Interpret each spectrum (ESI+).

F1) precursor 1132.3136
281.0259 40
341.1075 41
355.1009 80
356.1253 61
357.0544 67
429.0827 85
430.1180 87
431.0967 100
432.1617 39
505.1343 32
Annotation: Reads as siloxane background ion. This scan alone may not settle the call. Estimated probability 0.93. RT 1526 s.

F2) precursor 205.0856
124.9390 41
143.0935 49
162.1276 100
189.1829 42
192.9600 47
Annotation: Best ion formula, uncertain: C12H13O3+. RT 1488 s.

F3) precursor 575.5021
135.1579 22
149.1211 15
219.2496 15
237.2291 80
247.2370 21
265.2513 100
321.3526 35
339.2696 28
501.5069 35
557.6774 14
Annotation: Best ion formula, uncertain: C37H67O4+. RT 1498 s.

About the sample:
Sample origin: Homo sapiens
Acquired on: LTQ Orbitrap Velos
Study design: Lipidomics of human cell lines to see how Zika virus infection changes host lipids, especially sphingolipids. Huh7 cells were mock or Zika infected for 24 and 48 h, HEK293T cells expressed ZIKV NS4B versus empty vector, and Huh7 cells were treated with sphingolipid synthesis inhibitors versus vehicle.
Material: cultured cells (lipid extract)
Treatment: mock infection
Strain: Huh7 cell line
Method: positive ion mode lipidomics, LC-MS/MS
Time: 24 h post infection
Title: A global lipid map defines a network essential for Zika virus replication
